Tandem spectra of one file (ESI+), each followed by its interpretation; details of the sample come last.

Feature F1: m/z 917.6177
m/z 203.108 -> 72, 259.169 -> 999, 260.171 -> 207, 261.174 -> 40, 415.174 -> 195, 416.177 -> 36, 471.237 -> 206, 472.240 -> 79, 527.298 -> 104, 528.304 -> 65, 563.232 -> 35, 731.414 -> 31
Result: [M+H]+ of C56H84O10, probably CC(C)(C)c1cc(CCC(=O)OCC(CO)(COC(=O)CCc2cc(C(C)(C)C)c(O)c(C(C)(C)C)c2)COC(=O)CCc2cc(C(C)(C)C)c(O)c(C(C)(C)C)c2)cc(C(C)(C)C)c1O. Estimated probability 0.72. It comes off at 525 s.
Peaks:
  m/z 527.298 C31H43O7+
  m/z 415.174 C23H27O7+
  m/z 259.169 C17H23O2+
  m/z 203.108 C13H15O2+
Ranked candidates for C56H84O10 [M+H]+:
  CC(C)(C)c1cc(CCC(=O)OCC(CO)(COC(=O)CCc2cc(C(C)(C)C)c(O)c(C(C)(C)C)c2)COC(=O)CCc2cc(C(C)(C)C)c(O)c(C(C)(C)C)c2)cc(C(C)(C)C)c1O: 0.72
  not listed: 0.28

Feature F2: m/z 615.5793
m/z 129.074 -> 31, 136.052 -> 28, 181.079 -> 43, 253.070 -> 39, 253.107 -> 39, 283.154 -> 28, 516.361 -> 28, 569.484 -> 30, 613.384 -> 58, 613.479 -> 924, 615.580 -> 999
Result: The ion is C38H76N2NaO2+. Another ion of the same compound would help confirm this. It comes off at 574 s.

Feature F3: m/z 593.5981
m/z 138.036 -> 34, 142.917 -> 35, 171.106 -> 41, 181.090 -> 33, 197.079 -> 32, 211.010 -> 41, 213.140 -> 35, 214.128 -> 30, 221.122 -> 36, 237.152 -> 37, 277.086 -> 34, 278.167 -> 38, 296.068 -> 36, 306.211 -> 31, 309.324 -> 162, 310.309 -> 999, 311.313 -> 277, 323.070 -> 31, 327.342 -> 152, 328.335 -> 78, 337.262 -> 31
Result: C38H77N2O2+; most likely C38H76N2O2 as [M+H]+. No structure assigned. This scan alone may not settle the call. Estimated probability 0.71. It comes off at 571 s.
Peaks:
  m/z 310.309 C20H40NO+
Ranked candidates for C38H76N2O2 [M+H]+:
  CCCCCCCCCCCCCCCCCC(=O)NCCNC(=O)CCCCCCCCCCCCCCCCC: 0.39
  CC(C)CCCCCCCCCCCCCCC(=O)NCCNC(=O)CCCCCCCCCCCCCCC(C)C: 0.04
  not listed: 0.57

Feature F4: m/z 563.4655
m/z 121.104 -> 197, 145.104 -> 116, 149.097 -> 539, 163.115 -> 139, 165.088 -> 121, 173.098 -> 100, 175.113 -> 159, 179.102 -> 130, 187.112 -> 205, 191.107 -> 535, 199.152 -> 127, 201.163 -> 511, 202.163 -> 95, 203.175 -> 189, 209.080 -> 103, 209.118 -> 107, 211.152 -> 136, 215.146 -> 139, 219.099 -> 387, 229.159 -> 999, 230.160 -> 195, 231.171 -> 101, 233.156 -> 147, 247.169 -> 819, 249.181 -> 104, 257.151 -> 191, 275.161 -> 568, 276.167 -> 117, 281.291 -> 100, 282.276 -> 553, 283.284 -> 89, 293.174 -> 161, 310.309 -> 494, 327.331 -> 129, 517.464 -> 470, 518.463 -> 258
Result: C35H63O5+; most likely C35H62O5 as [M+H]+. No structure assigned. Estimated probability 0.84. It comes off at 587 s.
Peaks:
  m/z 517.464 C34H61O3+ (loss of CH2O2)
  m/z 293.174 C17H25O4+
  m/z 247.169 C16H23O2+
  m/z 233.156 C15H21O2+
  m/z 229.159 C16H21O+
  m/z 209.118 C12H17O3+
  m/z 209.080 C11H13O4+
  m/z 201.163 C15H21+
  m/z 191.107 C12H15O2+
  m/z 187.112 C13H15O+
  m/z 175.113 C12H15O+
  m/z 173.098 C12H13O+
  m/z 149.097 C10H13O+

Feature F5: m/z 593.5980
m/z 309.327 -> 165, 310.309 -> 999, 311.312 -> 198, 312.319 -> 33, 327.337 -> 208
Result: [M+H]+ of C38H76N2O2; a weak lead is CCCCCCCCCCCCCCCCCC(=O)NCCNC(=O)CCCCCCCCCCCCCCCCC or something close to it. This scan alone may not settle the call. Estimated probability 0.61. It comes off at 573 s.
Peaks:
  m/z 327.337 C20H43N2O+
  m/z 310.309 C20H40NO+
  m/z 309.327 C20H41N2+
Ranked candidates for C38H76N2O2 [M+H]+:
  CCCCCCCCCCCCCCCCCC(=O)NCCNC(=O)CCCCCCCCCCCCCCCCC: 0.61
  N-(2-aminoethyl)-N-octadecanoyloctadecanamide, CCCCCCCCCCCCCCCCCC(=O)N(CCN)C(=O)CCCCCCCCCCCCCCCCC: 0.04
  not listed: 0.35

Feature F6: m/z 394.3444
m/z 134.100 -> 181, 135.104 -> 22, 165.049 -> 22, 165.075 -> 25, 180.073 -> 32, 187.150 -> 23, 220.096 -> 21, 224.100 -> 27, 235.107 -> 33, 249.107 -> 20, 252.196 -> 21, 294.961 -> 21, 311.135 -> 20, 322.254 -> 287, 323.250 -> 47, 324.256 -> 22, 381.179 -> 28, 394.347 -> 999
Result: The ion is C28H44N+. This scan alone may not settle the call. It comes off at 541 s.

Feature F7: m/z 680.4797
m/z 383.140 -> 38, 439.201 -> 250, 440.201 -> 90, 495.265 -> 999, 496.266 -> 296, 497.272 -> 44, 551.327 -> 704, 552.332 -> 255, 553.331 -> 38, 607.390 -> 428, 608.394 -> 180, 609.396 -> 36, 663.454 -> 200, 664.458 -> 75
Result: [M+NH4]+ of C42H63O4P, probably Tris(2,4-di-tert-butylphenyl)phosphate, CC(C)(C)c1ccc(OP(=O)(Oc2ccc(C(C)(C)C)cc2C(C)(C)C)Oc2ccc(C(C)(C)C)cc2C(C)(C)C)c(C(C)(C)C)c1. Class: Organic phosphoric acids and derivatives. Estimated probability 0.80. It comes off at 616 s.
Peaks:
  m/z 663.454 C42H64O4P+ (loss of NH3)
  m/z 607.390 C38H56O4P+ (loss of C4H11N)
  m/z 551.327 C34H48O4P+
  m/z 495.265 C30H40O4P+
  m/z 439.201 C26H32O4P+
Ranked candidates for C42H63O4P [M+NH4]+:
  Tris(2,4-di-tert-butylphenyl)phosphate, CC(C)(C)c1ccc(OP(=O)(Oc2ccc(C(C)(C)C)cc2C(C)(C)C)Oc2ccc(C(C)(C)C)cc2C(C)(C)C)c(C(C)(C)C)c1: 0.80
  not listed: 0.20

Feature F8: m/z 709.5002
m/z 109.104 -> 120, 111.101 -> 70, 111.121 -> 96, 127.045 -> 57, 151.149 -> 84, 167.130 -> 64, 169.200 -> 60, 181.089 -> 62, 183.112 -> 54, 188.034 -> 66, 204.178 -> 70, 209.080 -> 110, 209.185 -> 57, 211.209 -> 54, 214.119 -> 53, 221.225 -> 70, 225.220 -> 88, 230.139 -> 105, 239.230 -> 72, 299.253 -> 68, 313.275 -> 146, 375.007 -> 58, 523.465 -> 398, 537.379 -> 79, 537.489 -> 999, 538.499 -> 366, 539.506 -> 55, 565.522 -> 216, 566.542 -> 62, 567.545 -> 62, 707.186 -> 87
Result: C37H74O10P+; most likely C37H73O10P as [M+H]+. No structure assigned. Class: Glycerophospholipids. Estimated probability 0.75. It comes off at 531 s.
Peaks:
  m/z 565.522 C36H69O4+
  m/z 539.506 C34H67O4+
  m/z 537.489 C34H65O4+
  m/z 313.275 C19H37O3+
  m/z 209.080 C11H13O4+
  m/z 151.149 C11H19+

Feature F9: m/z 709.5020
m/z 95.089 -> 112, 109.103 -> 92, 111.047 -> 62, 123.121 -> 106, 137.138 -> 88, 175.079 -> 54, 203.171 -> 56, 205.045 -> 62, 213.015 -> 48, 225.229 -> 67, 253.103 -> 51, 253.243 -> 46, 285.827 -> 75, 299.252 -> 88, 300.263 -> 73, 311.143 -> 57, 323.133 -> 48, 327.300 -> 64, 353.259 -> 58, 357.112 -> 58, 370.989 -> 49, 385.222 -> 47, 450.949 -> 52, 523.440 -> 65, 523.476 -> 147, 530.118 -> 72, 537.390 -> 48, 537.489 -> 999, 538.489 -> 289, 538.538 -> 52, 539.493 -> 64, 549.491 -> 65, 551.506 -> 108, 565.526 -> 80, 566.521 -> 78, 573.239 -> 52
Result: C37H74O10P+; most likely C37H73O10P as [M+H]+. No structure assigned. Class: Glycerophospholipids. Estimated probability 0.75. It comes off at 529 s.
Peaks:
  m/z 551.506 C35H67O4+
  m/z 549.491 C35H65O4+
  m/z 537.489 C34H65O4+
  m/z 537.390 C28H58O7P+
  m/z 523.476 C33H63O4+
  m/z 523.440 C32H59O5+
  m/z 385.222 C20H33O7+
  m/z 213.015 C5H10O7P+
  m/z 109.103 C8H13+

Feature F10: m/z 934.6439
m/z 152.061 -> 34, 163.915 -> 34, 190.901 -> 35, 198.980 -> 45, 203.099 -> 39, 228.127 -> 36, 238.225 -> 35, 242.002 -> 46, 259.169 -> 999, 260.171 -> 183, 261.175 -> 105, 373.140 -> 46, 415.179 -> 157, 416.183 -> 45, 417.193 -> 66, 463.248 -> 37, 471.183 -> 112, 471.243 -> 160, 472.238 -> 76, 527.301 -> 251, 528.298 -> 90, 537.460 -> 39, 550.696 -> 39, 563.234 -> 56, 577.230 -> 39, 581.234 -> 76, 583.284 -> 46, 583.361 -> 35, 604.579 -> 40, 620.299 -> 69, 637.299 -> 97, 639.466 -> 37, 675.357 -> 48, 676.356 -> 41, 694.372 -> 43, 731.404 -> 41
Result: Tentatively CC(C)(C)c1cc(CCC(=O)OCC(CO)(COC(=O)CCc2cc(C(C)(C)C)c(O)c(C(C)(C)C)c2)COC(=O)CCc2cc(C(C)(C)C)c(O)c(C(C)(C)C)c2)cc(C(C)(C)C)c1O (C56H84O10, [M+NH4]+). This scan alone may not settle the call. Estimated probability 0.68. It comes off at 525 s.
Peaks:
  m/z 637.299 C36H45O10+
  m/z 604.579 C43H74N+
  m/z 528.298 C30H42NO7+
  m/z 527.301 C31H43O7+
  m/z 472.238 C26H34NO7+
  m/z 471.183 C29H27O6+
  m/z 417.193 C23H29O7+
  m/z 259.169 C17H23O2+
Ranked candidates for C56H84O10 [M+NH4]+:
  CC(C)(C)c1cc(CCC(=O)OCC(CO)(COC(=O)CCc2cc(C(C)(C)C)c(O)c(C(C)(C)C)c2)COC(=O)CCc2cc(C(C)(C)C)c(O)c(C(C)(C)C)c2)cc(C(C)(C)C)c1O: 0.68
  not listed: 0.32

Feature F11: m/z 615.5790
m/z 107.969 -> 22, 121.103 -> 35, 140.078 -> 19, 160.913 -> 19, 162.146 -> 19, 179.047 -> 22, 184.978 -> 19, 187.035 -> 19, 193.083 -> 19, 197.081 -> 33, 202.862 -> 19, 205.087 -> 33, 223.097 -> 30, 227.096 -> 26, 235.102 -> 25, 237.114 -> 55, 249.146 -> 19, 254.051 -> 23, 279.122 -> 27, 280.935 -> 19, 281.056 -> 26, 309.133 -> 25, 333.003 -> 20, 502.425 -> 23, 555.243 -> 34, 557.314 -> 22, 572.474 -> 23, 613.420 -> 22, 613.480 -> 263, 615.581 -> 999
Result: The ion is C38H76N2NaO2+. Another ion of the same compound would help confirm this. It comes off at 577 s.

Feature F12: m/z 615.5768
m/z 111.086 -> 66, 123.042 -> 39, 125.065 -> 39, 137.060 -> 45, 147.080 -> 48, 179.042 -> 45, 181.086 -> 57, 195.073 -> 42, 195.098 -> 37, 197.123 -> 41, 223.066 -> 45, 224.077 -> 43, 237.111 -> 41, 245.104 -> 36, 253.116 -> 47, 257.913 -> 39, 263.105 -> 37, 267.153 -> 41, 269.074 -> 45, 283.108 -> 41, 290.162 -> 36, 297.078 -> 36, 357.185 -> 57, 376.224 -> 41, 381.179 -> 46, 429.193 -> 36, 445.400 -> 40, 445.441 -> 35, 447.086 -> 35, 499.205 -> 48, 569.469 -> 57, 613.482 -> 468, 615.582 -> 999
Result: The ion is C38H76N2NaO2+. Another ion of the same compound would help confirm this. It comes off at 573 s.

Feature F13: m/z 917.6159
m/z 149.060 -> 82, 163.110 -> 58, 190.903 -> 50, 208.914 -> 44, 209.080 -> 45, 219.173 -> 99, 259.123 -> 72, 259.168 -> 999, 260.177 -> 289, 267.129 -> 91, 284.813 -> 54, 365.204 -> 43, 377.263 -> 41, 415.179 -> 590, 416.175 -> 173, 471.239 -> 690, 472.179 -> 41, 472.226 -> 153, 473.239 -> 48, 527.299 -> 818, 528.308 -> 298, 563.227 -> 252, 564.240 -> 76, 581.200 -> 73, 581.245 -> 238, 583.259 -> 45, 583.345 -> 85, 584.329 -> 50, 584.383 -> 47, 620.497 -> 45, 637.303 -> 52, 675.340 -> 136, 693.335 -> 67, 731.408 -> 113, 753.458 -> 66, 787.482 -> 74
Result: Best ion formula, uncertain: C56H85O10+. Estimated probability 0.82. It comes off at 526 s.
Peaks:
  m/z 787.482 C48H67O9+
  m/z 753.458 C44H65O10+
  m/z 637.303 C36H45O10+
  m/z 583.259 C32H39O10+
  m/z 581.245 C32H37O10+
  m/z 563.227 C32H35O9+
  m/z 527.299 C31H43O7+
  m/z 473.239 C23H37O10+
  m/z 471.239 C27H35O7+
  m/z 415.179 C23H27O7+
  m/z 209.080 C11H13O4+
  m/z 149.060 C9H9O2+

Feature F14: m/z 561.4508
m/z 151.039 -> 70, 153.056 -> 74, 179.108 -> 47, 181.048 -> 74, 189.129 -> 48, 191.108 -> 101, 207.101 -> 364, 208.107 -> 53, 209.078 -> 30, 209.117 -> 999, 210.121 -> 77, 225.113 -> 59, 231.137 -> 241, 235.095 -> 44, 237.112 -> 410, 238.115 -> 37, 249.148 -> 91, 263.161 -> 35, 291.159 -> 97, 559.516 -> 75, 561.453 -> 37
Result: C35H61O5+; most likely C35H60O5 as [M+H]+. No structure assigned. Estimated probability 0.80. It comes off at 599 s.
Peaks:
  m/z 561.453 C35H61O5+ precursor
  m/z 291.159 C17H23O4+
  m/z 249.148 C15H21O3+
  m/z 237.112 C13H17O4+
  m/z 231.137 C15H19O2+
  m/z 225.113 C12H17O4+
  m/z 209.117 C12H17O3+
  m/z 207.101 C12H15O3+
  m/z 191.108 C12H15O2+
  m/z 189.129 C13H17O+
  m/z 181.048 C9H9O4+
  m/z 179.108 C11H15O2+
  m/z 153.056 C8H9O3+
  m/z 151.039 C8H7O3+

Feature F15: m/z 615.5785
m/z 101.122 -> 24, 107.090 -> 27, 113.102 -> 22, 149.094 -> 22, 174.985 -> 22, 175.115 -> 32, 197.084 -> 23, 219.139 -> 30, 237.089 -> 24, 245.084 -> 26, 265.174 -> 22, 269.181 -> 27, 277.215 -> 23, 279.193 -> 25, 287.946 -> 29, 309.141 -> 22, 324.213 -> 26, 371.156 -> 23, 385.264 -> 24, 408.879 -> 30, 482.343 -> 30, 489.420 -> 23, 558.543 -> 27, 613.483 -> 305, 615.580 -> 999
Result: The ion is C38H76N2NaO2+. Another ion of the same compound would help confirm this. It comes off at 576 s.

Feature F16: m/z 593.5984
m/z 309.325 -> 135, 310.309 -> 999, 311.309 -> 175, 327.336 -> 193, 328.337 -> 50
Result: [M+H]+ of C38H76N2O2; probably CCCCCCCCCCCCCCCCCC(=O)NCCNC(=O)CCCCCCCCCCCCCCCCC or a near isomer. Class: Fatty Acyls. Estimated probability 0.75. It comes off at 574 s.
Peaks:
  m/z 327.336 C20H43N2O+
  m/z 310.309 C20H40NO+
  m/z 309.325 C20H41N2+
Ranked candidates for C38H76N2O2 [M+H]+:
  CCCCCCCCCCCCCCCCCC(=O)NCCNC(=O)CCCCCCCCCCCCCCCCC: 0.75
  not listed: 0.25

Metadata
Organism: Bacillus subtilis
MS platform: maXis
Strain: EA-CB0015
Genotype: morphotype ML
Project: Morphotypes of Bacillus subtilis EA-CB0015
